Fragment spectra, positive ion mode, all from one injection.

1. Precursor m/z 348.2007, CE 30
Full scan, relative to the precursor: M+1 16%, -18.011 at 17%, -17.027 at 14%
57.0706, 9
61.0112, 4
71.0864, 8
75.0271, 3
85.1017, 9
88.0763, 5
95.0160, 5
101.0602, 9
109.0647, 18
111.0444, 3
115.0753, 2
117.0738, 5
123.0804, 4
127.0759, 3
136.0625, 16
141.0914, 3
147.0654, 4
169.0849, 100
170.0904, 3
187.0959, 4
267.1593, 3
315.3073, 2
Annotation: Tentative composition C16H30NO7+. Retention time: 445 s.

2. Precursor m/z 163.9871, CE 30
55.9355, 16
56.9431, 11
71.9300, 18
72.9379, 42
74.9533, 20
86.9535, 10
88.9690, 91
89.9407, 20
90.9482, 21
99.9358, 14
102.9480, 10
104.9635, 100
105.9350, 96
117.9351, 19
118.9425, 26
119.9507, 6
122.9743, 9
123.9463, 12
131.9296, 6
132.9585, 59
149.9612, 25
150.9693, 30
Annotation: Likely inorganic or metal-containing ion. Estimated probability 0.80. Retention time: 444 s.

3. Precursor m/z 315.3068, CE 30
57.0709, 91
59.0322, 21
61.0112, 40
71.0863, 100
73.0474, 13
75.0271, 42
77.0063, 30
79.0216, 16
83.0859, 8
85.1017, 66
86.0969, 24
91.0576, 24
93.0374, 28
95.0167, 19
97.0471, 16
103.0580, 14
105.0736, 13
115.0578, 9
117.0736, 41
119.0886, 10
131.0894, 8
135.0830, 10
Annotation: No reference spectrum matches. Formula: undetermined. Small ions: 86.0969 C5H12N+, 85.1017 C6H13+, 83.0859 C6H11+, 71.0863 C5H11+. Often a marker: 86.0969 (leucine or isoleucine immonium); isomers are possible. Retention time: 445 s.

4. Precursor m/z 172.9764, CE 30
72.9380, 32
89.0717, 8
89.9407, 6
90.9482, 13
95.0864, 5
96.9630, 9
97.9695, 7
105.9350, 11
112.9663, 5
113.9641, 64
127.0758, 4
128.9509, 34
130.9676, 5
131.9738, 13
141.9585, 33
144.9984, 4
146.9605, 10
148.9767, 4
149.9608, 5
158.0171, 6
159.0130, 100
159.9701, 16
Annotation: Likely inorganic or metal-containing ion. Estimated probability 0.80. Retention time: 444 s.

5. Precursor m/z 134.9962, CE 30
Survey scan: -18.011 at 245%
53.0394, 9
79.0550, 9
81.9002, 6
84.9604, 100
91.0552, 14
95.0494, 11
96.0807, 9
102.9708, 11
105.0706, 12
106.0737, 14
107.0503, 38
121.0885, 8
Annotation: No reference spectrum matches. Formula: undetermined. Neutral losses: CH4O to 102.9708. Retention time: 449 s.

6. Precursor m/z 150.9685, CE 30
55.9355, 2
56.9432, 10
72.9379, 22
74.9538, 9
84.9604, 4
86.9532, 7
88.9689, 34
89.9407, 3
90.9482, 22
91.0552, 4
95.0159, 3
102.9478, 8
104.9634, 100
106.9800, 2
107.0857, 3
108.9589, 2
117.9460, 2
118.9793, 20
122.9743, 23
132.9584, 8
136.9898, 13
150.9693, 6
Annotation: Likely inorganic or metal-containing ion. Estimated probability 0.80. Retention time: 444 s.

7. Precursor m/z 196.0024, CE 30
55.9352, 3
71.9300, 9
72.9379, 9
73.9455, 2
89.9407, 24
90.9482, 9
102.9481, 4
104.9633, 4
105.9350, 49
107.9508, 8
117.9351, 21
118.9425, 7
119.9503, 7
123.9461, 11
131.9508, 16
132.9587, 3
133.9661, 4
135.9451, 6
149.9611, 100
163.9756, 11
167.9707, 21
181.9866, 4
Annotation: Likely inorganic or metal-containing ion. Estimated probability 0.80. Retention time: 446 s.

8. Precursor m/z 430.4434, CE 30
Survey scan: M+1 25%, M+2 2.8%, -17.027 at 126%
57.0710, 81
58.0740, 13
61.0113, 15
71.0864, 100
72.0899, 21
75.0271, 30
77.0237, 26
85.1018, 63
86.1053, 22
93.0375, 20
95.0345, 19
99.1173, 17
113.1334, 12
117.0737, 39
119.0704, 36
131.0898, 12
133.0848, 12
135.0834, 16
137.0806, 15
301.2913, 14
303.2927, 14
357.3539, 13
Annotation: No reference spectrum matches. Formula: undetermined. Small ions: 119.0704 C5H11O3+, 113.1334 C8H17+, 99.1173 C7H15+, 85.1018 C6H13+, 77.0237 C2H5O3+, 71.0864 C5H11+. Retention time: 448 s.

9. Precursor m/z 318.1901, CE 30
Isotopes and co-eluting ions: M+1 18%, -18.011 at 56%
51.0721, 11
57.0705, 37 C4H9+
61.0112, 11
71.0863, 30 C5H11+
77.0057, 16
77.9990, 11
85.1018, 11 C6H13+
86.0971, 100 C5H12N+
93.0546, 11 C3H9O3+
97.0654, 12 C6H9O+
99.0444, 24 C5H7O2+
115.0765, 23 C6H11O2+
123.0804, 11 C8H11O+
127.1221, 12
132.9993, 10
169.0850, 27
179.1062, 14
188.0706, 46
205.0979, 42
222.1156, 12
264.8755, 14
Annotation: Tentative composition C15H28NO6+. A better scan would help confirm this. Estimated probability 0.77. Retention time: 448 s.

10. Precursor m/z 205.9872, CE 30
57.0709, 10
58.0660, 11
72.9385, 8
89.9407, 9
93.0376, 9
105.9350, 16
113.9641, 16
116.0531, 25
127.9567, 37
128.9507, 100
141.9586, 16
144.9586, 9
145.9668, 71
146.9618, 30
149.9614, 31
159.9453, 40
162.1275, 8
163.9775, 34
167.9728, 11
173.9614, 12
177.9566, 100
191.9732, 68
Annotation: Likely inorganic or metal-containing ion. Estimated probability 0.80. Retention time: 450 s.

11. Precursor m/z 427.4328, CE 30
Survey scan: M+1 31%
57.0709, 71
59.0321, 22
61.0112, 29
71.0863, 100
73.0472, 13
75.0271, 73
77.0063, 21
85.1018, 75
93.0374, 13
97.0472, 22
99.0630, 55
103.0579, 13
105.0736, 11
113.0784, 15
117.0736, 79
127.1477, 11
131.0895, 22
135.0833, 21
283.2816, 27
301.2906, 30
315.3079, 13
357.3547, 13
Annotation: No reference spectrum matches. Formula: undetermined. Small ions: 85.1018 C6H13+, 71.0863 C5H11+. Retention time: 447 s.

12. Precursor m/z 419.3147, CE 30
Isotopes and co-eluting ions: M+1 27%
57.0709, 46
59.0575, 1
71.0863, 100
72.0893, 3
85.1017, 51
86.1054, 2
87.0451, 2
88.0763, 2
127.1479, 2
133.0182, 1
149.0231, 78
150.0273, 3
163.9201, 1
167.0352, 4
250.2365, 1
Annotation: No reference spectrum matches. Formula: undetermined. Small ions: 85.1017 C6H13+, 71.0863 C5H11+. Retention time: 444 s.

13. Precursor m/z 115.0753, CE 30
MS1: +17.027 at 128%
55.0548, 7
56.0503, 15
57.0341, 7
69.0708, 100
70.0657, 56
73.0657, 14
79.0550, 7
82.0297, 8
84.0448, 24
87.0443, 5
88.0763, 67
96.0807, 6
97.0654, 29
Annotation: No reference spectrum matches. Formula: undetermined. Neutral losses: H2O to 97.0654, C2H2O to 73.0657, CH2O2 to 69.0708. Small ions: 97.0654 C6H9O+, 87.0443 C4H7O2+, 84.0448 C4H6NO+, 70.0657 C4H8N+, 57.0341 C3H5O+, 56.0503 C3H6N+, 55.0548 C4H7+. Often a marker: 84.0448 (glutamate or glutamine fragment), 70.0657 (proline immonium); isomers are possible. Retention time: 446 s.

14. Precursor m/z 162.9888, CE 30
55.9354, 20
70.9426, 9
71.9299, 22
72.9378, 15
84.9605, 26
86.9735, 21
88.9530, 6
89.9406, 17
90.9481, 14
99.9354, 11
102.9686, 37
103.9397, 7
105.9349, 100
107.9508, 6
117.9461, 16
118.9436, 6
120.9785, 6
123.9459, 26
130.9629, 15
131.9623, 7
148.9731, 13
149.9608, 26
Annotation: Likely inorganic or metal-containing ion. Estimated probability 0.80. Retention time: 448 s.

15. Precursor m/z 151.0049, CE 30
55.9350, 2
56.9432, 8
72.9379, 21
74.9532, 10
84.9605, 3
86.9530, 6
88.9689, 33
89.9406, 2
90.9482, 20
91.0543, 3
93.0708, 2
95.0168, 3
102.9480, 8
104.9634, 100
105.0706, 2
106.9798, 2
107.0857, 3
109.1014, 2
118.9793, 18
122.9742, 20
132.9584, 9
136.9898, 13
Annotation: Likely inorganic or metal-containing ion. Estimated probability 0.80. Retention time: 445 s.

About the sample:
Organism or sample type: Homo sapiens
Mass spectrometer: Agilent 6545 QTOF
Genotype: KDM2B knockdown (shKDM2B)
Strain: MDA-MB-231
Extract: 80% methanol
Material: breast cancer cells
Sample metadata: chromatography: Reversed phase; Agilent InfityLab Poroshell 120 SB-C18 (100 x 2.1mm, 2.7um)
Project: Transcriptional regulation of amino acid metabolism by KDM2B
